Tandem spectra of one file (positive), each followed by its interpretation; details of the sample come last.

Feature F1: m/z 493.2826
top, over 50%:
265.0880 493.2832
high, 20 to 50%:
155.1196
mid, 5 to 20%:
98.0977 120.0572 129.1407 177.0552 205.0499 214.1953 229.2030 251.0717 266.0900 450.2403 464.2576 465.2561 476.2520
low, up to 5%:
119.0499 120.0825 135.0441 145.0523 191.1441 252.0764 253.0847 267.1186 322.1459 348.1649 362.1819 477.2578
[M+H]+ of C28H36N4O4; a weak lead is O=C1C2c3cc(ccc3OC2c2ccc(O)cc2)C2CC(O)=NCCCN1CCCCNCCCN2 or something close to it. (p = 0.51). It comes off at 3.5 min.
Structure candidates for C28H36N4O4 [M+H]+, most likely first: O=C1C2c3cc(ccc3OC2c2ccc(O)cc2)C2CC(O)=NCCCN1CCCCNCCCN2 0.35; O=C1CC2NCCCNCCCCN(CCCN1)C(=O)C=Cc1ccc(O)c(c1)Oc1ccc2cc1 0.12; O=C1CC2NCCCNCCCCN(CCCN1)C(=O)C1c3c(cccc32)OC1c1ccc(O)cc1 0.11; O=C1CC2NCCCCNCCCN(CCCN1)C(=O)C1c3cc2ccc3OC1c1ccc(O)cc1 0.06; other 0.36
Peaks: 98.0977: C6H12N+; 119.0499: C8H7O+; 120.0572: C6H6N3+; 120.0825: C8H10N+; 129.1407: C7H17N2+; 155.1196: C8H15N2O+; 191.1441: C13H19O+; 229.2030: C11H25N4O+; 251.0717: C16H11O3+; 265.0880: C17H13O3+; 322.1459: C20H20NO3+; 348.1649: C22H22NO3+; 450.2403: C26H32N3O4+ (loss of C2H5N); 464.2576: C27H34N3O4+ (loss of CH3N); 465.2561: C26H33N4O4+ (loss of C2H4); 493.2832: C28H37N4O4+ (precursor)

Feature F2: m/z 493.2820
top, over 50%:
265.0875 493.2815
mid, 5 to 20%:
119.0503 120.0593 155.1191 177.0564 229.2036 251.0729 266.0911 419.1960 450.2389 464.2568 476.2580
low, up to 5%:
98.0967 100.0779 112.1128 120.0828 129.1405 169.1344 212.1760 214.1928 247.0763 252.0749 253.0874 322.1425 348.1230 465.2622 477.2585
[M+H]+ of C28H36N4O4; a weak lead is O=C1C2c3cc(ccc3OC2c2ccc(O)cc2)C2CC(O)=NCCCN1CCCCNCCCN2 or something close to it. (p = 0.51). It comes off at 3.5 min.
Structure candidates for C28H36N4O4 [M+H]+, most likely first: O=C1C2c3cc(ccc3OC2c2ccc(O)cc2)C2CC(O)=NCCCN1CCCCNCCCN2 0.35; O=C1CC2NCCCNCCCCN(CCCN1)C(=O)C=Cc1ccc(O)c(c1)Oc1ccc2cc1 0.12; O=C1CC2NCCCNCCCCN(CCCN1)C(=O)C1c3c(cccc32)OC1c1ccc(O)cc1 0.11; O=C1CC2NCCCCNCCCN(CCCN1)C(=O)C1c3cc2ccc3OC1c1ccc(O)cc1 0.06; other 0.36
Peaks: 98.0967: C6H12N+; 100.0779: C5H10NO+; 112.1128: C7H14N+; 119.0503: C8H7O+; 129.1405: C7H17N2+; 155.1191: C8H15N2O+; 177.0564: C10H9O3+; 214.1928: C11H24N3O+; 229.2036: C11H25N4O+; 251.0729: C16H11O3+; 253.0874: C16H13O3+; 265.0875: C17H13O3+; 450.2389: C26H32N3O4+ (loss of C2H5N); 464.2568: C27H34N3O4+ (loss of CH3N); 476.2580: C28H34N3O4+ (loss of NH3); 493.2815: C28H37N4O4+ (precursor)

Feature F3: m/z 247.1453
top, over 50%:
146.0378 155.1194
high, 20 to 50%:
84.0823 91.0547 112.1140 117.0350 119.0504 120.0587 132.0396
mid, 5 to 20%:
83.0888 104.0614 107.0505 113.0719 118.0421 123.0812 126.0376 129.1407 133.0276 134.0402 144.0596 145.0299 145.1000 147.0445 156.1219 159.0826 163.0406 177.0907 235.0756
Candidate ion formulas, none certain: C14H19N2O2+, score 0.52. If C14H19N2O2+: peaks explained: 159.0826 C11H11O+, 155.1194 C8H15N2O+, 147.0445 C9H7O2+, 145.1000 C6H13N2O2+, 145.0299 C9H5O2+, 123.0812 C8H11O+, 119.0504 C8H7O+, 117.0350 C8H5O+, 113.0719 C5H9N2O+, 112.1140 C7H14N+, 107.0505 C7H7O+, 91.0547 C7H7+, 84.0823 C5H10N+. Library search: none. It comes off at 3.5 min.

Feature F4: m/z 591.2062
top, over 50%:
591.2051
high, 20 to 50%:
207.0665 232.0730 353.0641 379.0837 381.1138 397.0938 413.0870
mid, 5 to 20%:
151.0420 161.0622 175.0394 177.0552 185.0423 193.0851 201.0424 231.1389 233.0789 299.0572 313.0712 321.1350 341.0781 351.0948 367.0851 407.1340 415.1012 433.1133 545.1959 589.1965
Candidate ion formulas, none certain: C24H35N2O15+, score 0.21. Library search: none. It comes off at 3.8 min.

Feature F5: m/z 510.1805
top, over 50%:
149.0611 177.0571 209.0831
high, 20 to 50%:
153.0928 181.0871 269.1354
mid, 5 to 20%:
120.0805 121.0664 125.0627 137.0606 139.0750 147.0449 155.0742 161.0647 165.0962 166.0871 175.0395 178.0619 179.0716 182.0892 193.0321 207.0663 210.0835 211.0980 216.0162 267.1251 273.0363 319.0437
Low-mass fragments fit 125.0627 C7H9O2+. Formula: undetermined. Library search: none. It comes off at 3.8 min.

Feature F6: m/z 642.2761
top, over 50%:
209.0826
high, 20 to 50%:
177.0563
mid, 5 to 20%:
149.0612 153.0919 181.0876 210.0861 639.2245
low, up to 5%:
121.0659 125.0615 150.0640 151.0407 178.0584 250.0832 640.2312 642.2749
Ion C30H44NO14+, likely [M+NH4]+ of C30H40O14; structure open. (p = 0.88). It comes off at 3.3 min.
Peaks: 149.0612: C9H9O2+; 151.0407: C8H7O3+; 153.0919: C9H13O2+; 177.0563: C10H9O3+; 181.0876: C10H13O3+; 642.2749: C30H44NO14+ (precursor)

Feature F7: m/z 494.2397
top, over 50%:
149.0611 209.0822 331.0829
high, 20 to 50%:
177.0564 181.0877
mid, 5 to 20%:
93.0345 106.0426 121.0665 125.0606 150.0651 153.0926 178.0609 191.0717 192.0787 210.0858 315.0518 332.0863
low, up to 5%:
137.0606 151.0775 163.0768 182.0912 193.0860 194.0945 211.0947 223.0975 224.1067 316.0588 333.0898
Ion C25H36NO9+, likely [M+NH4]+ of C25H32O9; structure open. (p = 0.94). It comes off at 4.2 min.
Structure candidates for C25H32O9 [M+NH4]+, most likely first: COc1cc(C(OC(C)=O)C(C)Oc2c(OC)cc(C=CCO)cc2OC)cc(OC)c1OC 0.12; other 0.88
Peaks: 93.0345: C6H5O+; 121.0665: C8H9O+; 125.0606: C7H9O2+; 149.0611: C9H9O2+; 153.0926: C9H13O2+; 163.0768: C10H11O2+; 177.0564: C10H9O3+; 181.0877: C10H13O3+; 191.0717: C11H11O3+

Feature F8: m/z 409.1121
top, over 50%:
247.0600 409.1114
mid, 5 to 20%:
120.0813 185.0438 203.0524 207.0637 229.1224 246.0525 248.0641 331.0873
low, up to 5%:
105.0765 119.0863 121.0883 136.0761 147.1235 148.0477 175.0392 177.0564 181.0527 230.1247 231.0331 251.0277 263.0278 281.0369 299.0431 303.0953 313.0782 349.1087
Losses from the precursor: C6H10O5 to 247.0600. Formula: undetermined. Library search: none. It comes off at 3.3 min.

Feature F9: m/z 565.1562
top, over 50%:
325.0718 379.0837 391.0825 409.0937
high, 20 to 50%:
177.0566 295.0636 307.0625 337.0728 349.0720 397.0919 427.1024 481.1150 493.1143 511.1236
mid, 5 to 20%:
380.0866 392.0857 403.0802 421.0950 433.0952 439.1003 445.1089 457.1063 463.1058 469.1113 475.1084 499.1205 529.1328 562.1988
The ion is C26H29O14+. (p = 1.00). It comes off at 3.6 min.
Peaks: 177.0566: C10H9O3+; 295.0636: C17H11O5+; 307.0625: C18H11O5+; 325.0718: C18H13O6+; 337.0728: C19H13O6+; 397.0919: C21H17O8+; 421.0950: C23H17O8+; 427.1024: C22H19O9+; 433.0952: C24H17O8+; 457.1063: C19H21O13+; 463.1058: C25H19O9+; 481.1150: C25H21O10+ (loss of CH8O4); 493.1143: C26H21O10+ (loss of H8O4); 511.1236: C26H23O11+ (loss of 3 H2O)

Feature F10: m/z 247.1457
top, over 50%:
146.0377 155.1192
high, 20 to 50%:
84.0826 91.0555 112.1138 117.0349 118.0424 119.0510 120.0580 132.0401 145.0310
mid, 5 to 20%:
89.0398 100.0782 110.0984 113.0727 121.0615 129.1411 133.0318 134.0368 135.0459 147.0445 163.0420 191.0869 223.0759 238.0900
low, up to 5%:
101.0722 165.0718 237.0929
Candidate ion formulas, none certain: C14H19N2O2+, score 0.67. If C14H19N2O2+: peaks explained: 165.0718 C13H9+, 155.1192 C8H15N2O+, 147.0445 C9H7O2+, 145.0310 C9H5O2+, 135.0459 C8H7O2+, 119.0510 C8H7O+, 117.0349 C8H5O+, 113.0727 C5H9N2O+, 112.1138 C7H14N+, 110.0984 C7H12N+, 101.0722 C4H9N2O+, 100.0782 C5H10NO+, 91.0555 C7H7+, 89.0398 C7H5+, 84.0826 C5H10N+. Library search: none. It comes off at 3.5 min.

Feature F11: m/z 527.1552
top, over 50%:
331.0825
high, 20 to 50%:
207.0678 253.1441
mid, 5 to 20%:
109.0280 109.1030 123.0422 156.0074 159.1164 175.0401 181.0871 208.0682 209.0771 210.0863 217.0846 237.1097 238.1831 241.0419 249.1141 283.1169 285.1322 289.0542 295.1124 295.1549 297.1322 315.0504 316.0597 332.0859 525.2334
Low-mass fragments fit 109.1030 C8H13+. Candidate ion formulas, none certain: C22H27N2O13+, score 0.20. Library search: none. It comes off at 4.3 min.

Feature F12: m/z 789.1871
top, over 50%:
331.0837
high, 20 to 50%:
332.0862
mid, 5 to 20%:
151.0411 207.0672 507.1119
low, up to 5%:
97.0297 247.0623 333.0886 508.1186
Ion C36H37O20+, likely [M+H]+ of C36H36O20; structure open. (p = 0.75). It comes off at 4.3 min.
Peaks: 151.0411: C8H7O3+; 207.0672: C11H11O4+; 331.0837: C17H15O7+

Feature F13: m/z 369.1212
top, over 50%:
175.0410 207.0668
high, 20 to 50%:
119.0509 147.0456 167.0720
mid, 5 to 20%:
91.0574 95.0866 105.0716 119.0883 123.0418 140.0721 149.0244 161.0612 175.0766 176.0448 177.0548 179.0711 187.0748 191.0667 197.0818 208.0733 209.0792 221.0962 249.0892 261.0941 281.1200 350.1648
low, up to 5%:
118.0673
Ion C17H21O9+, likely [M+H]+ of C17H20O9; structure open. (p = 0.81). It comes off at 4.2 min.
Peaks: 95.0866: C7H11+; 105.0716: C8H9+; 119.0509: C8H7O+; 119.0883: C9H11+; 147.0456: C9H7O2+; 149.0244: C8H5O3+; 161.0612: C10H9O2+; 167.0720: C9H11O3+; 175.0410: C10H7O3+; 175.0766: C11H11O2+; 177.0548: C10H9O3+; 179.0711: C10H11O3+; 197.0818: C10H13O4+; 207.0668: C11H11O4+; 221.0962: C16H13O+

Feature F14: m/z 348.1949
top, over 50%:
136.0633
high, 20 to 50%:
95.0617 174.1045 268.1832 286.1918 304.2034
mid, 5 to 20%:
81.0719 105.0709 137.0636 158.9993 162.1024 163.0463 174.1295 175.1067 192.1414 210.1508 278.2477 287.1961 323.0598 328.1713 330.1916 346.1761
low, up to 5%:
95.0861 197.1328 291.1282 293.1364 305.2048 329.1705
Low-mass fragments fit 81.0719 C6H9+. Candidate ion formulas, none certain: C18H26N3O4+, score 0.08. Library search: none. It comes off at 4.1 min.

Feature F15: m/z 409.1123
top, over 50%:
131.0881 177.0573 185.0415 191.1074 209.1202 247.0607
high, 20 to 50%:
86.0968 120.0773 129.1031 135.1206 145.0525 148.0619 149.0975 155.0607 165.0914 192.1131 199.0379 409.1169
Losses from the precursor: C6H10O5 to 247.0607. Low-mass fragments fit 86.0968 C5H12N+. Often a marker: 86.0968 (leucine or isoleucine immonium); isomers are possible. Candidate ion formulas, none certain: C14H21N2O12+, score 0.25. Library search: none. It comes off at 3.2 min.

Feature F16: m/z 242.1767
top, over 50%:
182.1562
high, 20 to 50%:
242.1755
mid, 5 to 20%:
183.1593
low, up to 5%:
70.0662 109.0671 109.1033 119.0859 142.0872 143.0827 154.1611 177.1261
Ion C13H24NO3+, likely [M+H]+ of C13H23NO3; structure open. (p = 0.73). It comes off at 4.2 min.
Peaks: 109.0671: C7H9O+; 154.1611: C10H20N+ (loss of C3H4O3); 182.1562: C11H20NO+ (loss of C2H4O2); 242.1755: C13H24NO3+ (precursor)

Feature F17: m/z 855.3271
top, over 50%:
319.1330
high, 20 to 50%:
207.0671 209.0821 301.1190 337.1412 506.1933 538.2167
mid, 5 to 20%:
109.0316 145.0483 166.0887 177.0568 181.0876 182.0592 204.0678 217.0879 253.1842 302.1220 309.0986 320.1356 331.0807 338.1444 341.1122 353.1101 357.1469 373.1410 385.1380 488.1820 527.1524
Ion formula probably C41H51N4O16+. A better scan would help confirm this. (p = 0.67). It comes off at 3.9 min.
Peaks: 166.0887: C9H12NO2+; 177.0568: C10H9O3+; 181.0876: C10H13O3+; 204.0678: C11H10NO3+; 217.0879: C13H13O3+; 253.1842: C15H25O3+

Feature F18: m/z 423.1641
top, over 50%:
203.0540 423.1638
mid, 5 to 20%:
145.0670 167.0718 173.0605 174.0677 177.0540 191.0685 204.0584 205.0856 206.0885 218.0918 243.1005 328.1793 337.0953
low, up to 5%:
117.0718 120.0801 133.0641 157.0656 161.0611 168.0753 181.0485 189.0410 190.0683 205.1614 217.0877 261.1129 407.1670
Ion C19H28NaO9+, likely [M+Na]+ of C19H28O9; structure open. A better scan would help confirm this. (p = 0.79). It comes off at 3.6 min.
Peaks: 145.0670: C10H9O+; 167.0718: C9H11O3+; 177.0540: C8H10NaO3+; 191.0685: C9H12NaO3+; 203.0540: C6H12NaO6+; 205.0856: C10H14NaO3+; 243.1005: C13H16NaO3+; 261.1129: C13H18NaO4+; 423.1638: C19H28NaO9+ (precursor)

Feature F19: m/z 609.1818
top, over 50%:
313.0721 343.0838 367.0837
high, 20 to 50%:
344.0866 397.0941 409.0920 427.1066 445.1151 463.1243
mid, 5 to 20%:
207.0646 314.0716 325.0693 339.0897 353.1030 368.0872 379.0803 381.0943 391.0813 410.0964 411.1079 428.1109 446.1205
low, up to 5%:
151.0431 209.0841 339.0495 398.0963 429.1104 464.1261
[M+H]+ of C28H32O15; a weak lead is Diosmetin 8-C-(2''-rhamnosylglucoside), COc1ccc(-c2cc(=O)c3c(O)cc(O)c(C4OC(CO)C(O)C(O)C4OC4OC(C)C(O)C(O)C4O)c3o2)cc1O or something close to it. (p = 0.52). It comes off at 3.9 min.
Peaks: 313.0721: C17H13O6+; 339.0495: C18H11O7+; 339.0897: C19H15O6+; 343.0838: C18H15O7+; 353.1030: C20H17O6+; 367.0837: C20H15O7+; 379.0803: C10H19O15+; 381.0943: C10H21O15+; 397.0941: C21H17O8+; 411.1079: C22H19O8+; 427.1066: C22H19O9+; 445.1151: C22H21O10+; 463.1243: C22H23O11+

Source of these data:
Sample origin: Zea mays
MS platform: maXis
Preparation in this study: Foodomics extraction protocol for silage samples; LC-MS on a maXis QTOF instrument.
Treatment: before ensiling
Material: corn silage
Project: Corn silage samples 2017-2018
Keywords: silage, fermented
